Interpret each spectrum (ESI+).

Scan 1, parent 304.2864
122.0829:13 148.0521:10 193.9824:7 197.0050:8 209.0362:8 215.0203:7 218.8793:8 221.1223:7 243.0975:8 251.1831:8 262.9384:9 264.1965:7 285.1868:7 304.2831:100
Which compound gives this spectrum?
Ion formula probably C17H38NO3+. This scan alone may not settle the call. RT = 7.2 min

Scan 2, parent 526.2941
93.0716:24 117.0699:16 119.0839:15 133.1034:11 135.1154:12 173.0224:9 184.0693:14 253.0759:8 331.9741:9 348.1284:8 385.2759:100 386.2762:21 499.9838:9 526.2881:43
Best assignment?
Ion formula C27H45NO7P+; adduct and structure open. This scan alone may not settle the call. RT = 7.2 min

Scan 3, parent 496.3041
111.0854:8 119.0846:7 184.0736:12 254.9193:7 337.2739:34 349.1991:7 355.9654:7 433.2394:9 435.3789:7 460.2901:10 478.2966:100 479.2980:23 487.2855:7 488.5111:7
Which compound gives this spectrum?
Formula candidates: C30H42NO5+ 0.89. Assuming C30H42NO5+: peaks explained: 478.2966 C30H40NO4+, 349.1991 C20H29O5+, 337.2739 C21H37O3+, 119.0846 C9H11+. RT = 7.2 min

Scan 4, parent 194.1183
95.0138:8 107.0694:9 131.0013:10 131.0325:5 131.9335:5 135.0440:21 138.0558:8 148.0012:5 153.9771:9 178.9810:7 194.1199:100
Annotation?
Mass differences fit C4H8 to 138.0558, C3H9N to 135.0440. RT = 7.2 min

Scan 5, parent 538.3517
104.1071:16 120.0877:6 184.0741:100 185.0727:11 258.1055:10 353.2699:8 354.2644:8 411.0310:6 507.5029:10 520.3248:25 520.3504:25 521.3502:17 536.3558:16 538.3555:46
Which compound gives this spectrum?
A weak lead: LPC 18:1;O, C26H52NO8P, [M+H]+. Estimated probability 0.58. RT = 7.3 min.
Assigned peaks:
  354.2644 C20H36NO4+
  184.0741 C12H10NO+
  104.1071 C5H14NO+

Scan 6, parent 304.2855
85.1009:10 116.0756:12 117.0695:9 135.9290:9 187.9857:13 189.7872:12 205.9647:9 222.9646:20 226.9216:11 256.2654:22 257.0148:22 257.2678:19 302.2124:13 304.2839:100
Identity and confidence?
Ion formula probably C17H38NO3+. This scan alone may not settle the call. RT = 7.4 min

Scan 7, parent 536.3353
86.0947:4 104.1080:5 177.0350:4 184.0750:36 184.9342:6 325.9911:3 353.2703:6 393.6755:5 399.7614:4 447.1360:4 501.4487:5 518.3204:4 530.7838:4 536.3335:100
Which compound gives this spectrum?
Probably PC 18:1, C26H50NO8P, as [M+H]+. Estimated probability 0.73. RT = 7.4 min.
Assigned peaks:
  536.3335 C26H51NO8P+ (precursor)
  518.3204 C26H49NO7P+ (H2O lost)
  184.0750 C12H10NO+

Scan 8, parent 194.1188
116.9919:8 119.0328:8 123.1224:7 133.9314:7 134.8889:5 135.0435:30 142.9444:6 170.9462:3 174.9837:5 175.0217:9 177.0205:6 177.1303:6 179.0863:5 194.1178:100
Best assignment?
Ion formula probably C11H16NO2+. This scan alone may not settle the call. RT = 7.4 min

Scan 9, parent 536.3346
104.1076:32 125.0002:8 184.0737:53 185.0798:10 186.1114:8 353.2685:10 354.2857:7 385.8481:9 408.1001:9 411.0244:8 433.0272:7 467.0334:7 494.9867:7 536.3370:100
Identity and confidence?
Probably PC 18:1, C26H50NO8P, as [M+H]+. RT = 7.4 min

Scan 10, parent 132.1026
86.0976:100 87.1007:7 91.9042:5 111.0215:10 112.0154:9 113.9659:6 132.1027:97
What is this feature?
Ion formula probably C6H14NO2+. This scan alone may not settle the call. RT = 7.5 min

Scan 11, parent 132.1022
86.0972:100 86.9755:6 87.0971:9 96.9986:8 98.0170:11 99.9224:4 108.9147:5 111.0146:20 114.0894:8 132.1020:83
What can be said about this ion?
Likely formula C6H13NO2 ([M+H]+, ion C6H14NO2+). Class: Carboxylic acids and derivatives. This scan alone may not settle the call. Estimated probability 0.93. RT = 7.6 min.
Candidates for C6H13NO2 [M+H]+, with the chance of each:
  Leucine, CC(C)CC(N)C(=O)O, p=0.47
  Isoleucine, CCC(C)C(N)C(=O)O, p=0.06
  something else, p=0.47
Assigned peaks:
  132.1020 C6H14NO2+ (precursor)
  86.0972 C5H12N+ (CH2O2 lost)

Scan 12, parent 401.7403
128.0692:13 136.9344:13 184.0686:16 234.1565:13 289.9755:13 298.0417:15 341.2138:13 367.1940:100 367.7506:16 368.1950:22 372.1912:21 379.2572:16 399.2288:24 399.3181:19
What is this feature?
Mass differences fit H2S to 367.7506. RT = 7.6 min

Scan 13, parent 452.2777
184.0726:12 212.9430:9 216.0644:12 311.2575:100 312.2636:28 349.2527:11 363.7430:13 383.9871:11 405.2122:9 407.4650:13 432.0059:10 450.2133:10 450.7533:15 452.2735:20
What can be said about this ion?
Ion formula probably C21H43NO7P+. RT = 7.8 min

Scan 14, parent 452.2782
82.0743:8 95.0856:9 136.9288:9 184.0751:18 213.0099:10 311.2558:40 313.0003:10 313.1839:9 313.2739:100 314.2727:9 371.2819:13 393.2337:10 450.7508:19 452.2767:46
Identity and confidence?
Ion formula probably C21H43NO7P+. Estimated probability 0.58. RT = 8.0 min.
Assigned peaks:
  452.2767 C21H43NO7P+ (precursor)
  313.2739 C19H37O3+
  311.2558 C19H35O3+
  184.0751 C12H10NO+
  95.0856 C7H11+

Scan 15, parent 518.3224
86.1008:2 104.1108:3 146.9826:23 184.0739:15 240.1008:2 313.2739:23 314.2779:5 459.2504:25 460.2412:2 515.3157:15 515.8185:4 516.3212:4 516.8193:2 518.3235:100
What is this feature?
Ion formula C24H50NNaO7P+; adduct and structure open. Class: Glycerophospholipids. This scan alone may not settle the call. Estimated probability 0.96. RT = 8.3 min.
Assigned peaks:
  460.2412 C20H40NNaO7P+ (C4H10 lost)
  313.2739 C19H37O3+
  146.9826 C4H4O4P+

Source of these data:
Organism or sample type: Mus musculus
Instrument: Bruker impact HD (Q-TOF)
Study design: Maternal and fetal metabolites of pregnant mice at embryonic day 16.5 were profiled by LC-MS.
Time: embryonic day 16.5
Dataset: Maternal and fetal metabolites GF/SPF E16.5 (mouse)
Tags: Fetomaternal, Germ-Free, Pregnancy, Microbiome
